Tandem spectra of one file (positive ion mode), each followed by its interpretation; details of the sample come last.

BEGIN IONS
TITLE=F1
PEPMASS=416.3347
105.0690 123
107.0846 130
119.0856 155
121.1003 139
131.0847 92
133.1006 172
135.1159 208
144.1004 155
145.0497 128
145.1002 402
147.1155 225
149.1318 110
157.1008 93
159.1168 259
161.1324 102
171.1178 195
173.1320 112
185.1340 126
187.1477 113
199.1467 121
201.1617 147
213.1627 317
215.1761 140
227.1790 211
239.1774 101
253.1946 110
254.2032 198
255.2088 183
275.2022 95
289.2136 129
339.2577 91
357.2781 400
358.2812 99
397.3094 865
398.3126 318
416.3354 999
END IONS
By mass alone: 173.1320 C13H17+, 161.1324 C12H17+, 159.1168 C12H15+, 157.1008 C12H13+, 149.1318 C11H17+, 145.1002 C11H13+, 135.1159 C10H15+, 133.1006 C10H13+, 131.0847 C10H11+, 121.1003 C9H13+, 119.0856 C9H11+, 107.0846 C8H11+, 105.0690 C8H9+. No formula scored well. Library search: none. Retention time: 512 s.

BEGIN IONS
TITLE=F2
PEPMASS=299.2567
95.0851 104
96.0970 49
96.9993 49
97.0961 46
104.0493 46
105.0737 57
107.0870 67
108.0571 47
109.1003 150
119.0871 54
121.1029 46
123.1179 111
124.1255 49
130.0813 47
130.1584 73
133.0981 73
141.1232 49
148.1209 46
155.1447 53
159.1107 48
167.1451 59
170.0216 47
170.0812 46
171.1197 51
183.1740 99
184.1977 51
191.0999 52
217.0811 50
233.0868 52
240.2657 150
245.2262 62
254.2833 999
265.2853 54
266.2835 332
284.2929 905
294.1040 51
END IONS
Tentative composition C18H35O3+. This scan alone may not settle the call. Some main peaks are unassigned, so the spectrum may be mixed. Retention time: 520 s.

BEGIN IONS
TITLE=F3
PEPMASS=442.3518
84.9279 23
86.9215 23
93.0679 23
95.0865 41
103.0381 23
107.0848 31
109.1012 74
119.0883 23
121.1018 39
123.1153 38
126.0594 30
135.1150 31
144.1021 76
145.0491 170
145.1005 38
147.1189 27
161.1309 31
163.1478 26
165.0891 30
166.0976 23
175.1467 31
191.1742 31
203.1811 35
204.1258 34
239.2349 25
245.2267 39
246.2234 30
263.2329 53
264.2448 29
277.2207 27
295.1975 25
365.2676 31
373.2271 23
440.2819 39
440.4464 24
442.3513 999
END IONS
Tentative composition C25H48NO5+. Retention time: 529 s.

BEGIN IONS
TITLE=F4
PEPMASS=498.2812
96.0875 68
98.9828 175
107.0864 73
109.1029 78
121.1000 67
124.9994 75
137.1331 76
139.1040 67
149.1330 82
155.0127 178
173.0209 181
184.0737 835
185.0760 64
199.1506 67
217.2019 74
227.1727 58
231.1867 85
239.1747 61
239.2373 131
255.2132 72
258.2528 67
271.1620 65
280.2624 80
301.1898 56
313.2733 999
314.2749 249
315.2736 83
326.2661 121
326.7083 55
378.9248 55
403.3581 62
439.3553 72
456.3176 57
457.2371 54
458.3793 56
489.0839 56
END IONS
Tentatively the lipid LPS 16:0 (C22H44NO9P, [M+H]+). (p = 0.66). Retention time: 539 s.
Peak formulas, by exact mass: m/z 121.1000 C9H13+; m/z 124.9994 C2H6O4P+; m/z 137.1331 C10H17+; m/z 149.1330 C11H17+; m/z 173.0209 C3H10O6P+; m/z 184.0737 C5H15NO4P+; m/z 239.2373 C16H31O+; m/z 280.2624 C18H34NO+; m/z 313.2733 C19H37O3+

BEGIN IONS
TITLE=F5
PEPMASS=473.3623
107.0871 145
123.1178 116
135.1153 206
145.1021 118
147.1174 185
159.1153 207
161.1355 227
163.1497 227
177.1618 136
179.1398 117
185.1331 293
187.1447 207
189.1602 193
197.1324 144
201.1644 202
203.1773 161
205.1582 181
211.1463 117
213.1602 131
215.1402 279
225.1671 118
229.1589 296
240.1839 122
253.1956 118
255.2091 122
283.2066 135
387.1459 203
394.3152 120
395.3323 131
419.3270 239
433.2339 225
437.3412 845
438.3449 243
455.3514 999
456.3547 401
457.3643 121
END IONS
The ion is C30H49O4+. Retention time: 553 s.

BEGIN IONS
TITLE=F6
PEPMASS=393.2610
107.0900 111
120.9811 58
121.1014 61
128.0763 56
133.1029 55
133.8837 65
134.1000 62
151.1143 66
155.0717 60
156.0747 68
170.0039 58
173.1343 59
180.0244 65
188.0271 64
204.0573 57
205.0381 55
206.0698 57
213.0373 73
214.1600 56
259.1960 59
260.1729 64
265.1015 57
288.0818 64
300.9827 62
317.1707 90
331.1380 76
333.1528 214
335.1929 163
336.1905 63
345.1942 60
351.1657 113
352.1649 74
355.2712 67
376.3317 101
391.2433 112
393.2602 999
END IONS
By mass alone: 121.1014 C9H13+. No formula scored well. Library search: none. Retention time: 556 s.

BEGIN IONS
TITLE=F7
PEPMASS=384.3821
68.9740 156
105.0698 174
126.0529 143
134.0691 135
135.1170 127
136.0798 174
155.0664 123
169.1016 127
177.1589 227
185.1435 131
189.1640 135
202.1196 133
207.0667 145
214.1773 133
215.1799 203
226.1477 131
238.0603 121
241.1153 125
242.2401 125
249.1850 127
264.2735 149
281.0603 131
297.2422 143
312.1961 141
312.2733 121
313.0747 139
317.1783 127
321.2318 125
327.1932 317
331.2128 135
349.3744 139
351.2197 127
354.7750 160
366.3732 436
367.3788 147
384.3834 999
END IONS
Tentative composition C24H50NO2+. Some main peaks are unassigned, so the spectrum may be mixed. Retention time: 560 s.

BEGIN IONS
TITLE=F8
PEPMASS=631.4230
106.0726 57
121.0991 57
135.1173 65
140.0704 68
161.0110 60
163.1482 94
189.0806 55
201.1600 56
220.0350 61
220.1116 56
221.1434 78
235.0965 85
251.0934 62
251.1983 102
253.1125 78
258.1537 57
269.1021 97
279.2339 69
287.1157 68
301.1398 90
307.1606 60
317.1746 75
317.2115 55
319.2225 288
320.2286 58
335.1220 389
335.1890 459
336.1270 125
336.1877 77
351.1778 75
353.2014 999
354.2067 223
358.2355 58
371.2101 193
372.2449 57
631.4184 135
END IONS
By mass alone: 163.1482 C12H19+, 140.0704 C7H10NO2+, 135.1173 C10H15+. No formula scored well. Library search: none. Retention time: 603 s.

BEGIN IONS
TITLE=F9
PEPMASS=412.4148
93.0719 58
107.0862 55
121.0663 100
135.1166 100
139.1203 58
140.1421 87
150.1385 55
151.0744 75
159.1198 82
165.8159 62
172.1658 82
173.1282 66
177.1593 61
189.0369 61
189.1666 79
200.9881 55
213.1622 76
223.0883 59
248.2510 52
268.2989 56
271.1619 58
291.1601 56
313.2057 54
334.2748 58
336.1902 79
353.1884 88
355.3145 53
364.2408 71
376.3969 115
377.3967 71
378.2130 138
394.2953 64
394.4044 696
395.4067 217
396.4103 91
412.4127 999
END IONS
The ion is C26H54NO2+. Retention time: 612 s.

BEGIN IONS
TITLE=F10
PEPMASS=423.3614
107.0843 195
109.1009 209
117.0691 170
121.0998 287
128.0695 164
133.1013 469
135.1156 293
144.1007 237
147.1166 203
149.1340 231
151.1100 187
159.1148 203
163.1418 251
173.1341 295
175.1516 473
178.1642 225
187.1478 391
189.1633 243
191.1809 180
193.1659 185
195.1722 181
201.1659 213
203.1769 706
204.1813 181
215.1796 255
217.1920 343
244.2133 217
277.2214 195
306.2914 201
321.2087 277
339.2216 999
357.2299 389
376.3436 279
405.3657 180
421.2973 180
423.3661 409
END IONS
Tentative composition C30H47O+. Some main peaks are unassigned, so the spectrum may be mixed. Retention time: 625 s.

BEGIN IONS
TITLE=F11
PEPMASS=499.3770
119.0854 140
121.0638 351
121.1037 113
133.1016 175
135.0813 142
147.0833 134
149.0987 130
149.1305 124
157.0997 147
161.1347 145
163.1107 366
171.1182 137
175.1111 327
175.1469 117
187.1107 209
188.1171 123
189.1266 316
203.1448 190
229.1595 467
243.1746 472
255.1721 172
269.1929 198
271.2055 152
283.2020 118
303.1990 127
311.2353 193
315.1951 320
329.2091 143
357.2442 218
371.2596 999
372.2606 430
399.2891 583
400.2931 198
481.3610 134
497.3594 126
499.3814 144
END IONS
By mass alone: 133.1016 C10H13+, 119.0854 C9H11+. No formula scored well. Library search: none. Retention time: 675 s.

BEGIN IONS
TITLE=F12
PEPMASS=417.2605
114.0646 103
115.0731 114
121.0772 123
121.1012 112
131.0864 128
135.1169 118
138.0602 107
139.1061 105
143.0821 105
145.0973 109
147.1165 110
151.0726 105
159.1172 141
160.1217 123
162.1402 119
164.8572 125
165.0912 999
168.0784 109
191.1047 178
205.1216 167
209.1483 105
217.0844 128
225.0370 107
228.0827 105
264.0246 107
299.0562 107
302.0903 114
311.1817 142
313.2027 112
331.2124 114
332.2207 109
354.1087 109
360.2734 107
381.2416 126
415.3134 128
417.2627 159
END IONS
By mass alone: 165.0912 C10H13O2+, 159.1172 C12H15+, 147.1165 C11H15+, 135.1169 C10H15+, 121.1012 C9H13+. No formula scored well. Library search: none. Retention time: 688 s.

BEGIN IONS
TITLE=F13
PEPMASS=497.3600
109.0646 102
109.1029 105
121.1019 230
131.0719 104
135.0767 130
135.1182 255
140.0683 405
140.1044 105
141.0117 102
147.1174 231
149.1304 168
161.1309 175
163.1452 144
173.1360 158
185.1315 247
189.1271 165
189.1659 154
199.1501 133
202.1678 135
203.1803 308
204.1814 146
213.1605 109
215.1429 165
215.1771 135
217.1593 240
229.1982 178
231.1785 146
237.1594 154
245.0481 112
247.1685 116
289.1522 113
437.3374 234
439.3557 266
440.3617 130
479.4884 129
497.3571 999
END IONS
Neutral losses: C2H4O2 to 437.3374. By mass alone: 109.0646 C7H9O+. No formula scored well. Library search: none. Retention time: 698 s.

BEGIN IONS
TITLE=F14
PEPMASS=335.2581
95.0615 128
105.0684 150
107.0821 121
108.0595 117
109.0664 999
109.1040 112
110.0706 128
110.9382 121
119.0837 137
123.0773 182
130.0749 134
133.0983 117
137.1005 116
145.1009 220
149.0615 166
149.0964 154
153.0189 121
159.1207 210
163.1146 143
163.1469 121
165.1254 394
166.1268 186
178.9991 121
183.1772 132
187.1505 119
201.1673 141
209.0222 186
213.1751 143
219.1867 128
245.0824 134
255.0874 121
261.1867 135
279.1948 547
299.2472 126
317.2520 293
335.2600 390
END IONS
Tentative composition C21H35O3+. Some main peaks are unassigned, so the spectrum may be mixed. Retention time: 699 s.

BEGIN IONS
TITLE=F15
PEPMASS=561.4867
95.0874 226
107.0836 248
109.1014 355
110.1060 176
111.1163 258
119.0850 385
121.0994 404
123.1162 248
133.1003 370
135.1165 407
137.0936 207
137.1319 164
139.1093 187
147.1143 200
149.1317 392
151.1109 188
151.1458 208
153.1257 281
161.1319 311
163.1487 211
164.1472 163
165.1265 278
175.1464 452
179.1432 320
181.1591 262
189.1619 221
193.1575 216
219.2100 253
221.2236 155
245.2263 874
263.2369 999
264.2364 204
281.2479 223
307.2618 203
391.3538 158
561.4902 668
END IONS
By mass alone: 161.1319 C12H17+, 149.1317 C11H17+, 137.1319 C10H17+, 135.1165 C10H15+, 133.1003 C10H13+, 123.1162 C9H15+, 119.0850 C9H11+, 111.1163 C8H15+, 109.1014 C8H13+. No formula scored well. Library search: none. Retention time: 710 s.

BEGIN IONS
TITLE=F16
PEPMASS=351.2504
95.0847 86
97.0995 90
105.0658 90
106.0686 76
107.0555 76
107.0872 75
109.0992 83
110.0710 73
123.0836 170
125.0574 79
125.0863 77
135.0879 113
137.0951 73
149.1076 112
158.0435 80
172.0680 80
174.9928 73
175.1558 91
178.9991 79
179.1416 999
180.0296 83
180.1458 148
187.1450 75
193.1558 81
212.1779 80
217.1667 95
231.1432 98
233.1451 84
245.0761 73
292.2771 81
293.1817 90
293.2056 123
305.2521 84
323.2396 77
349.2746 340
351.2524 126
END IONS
By mass alone: 105.0658 C3H9N2O2+, 95.0847 C7H11+. No formula scored well. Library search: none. Retention time: 712 s.

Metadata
Organisms in the study include: Homo sapiens, Rattus norvegicus
Acquired on: maXis
Preparation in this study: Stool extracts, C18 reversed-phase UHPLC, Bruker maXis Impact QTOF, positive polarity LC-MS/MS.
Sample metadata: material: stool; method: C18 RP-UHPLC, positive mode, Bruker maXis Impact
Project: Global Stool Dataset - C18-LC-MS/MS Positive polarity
Tags: Stool
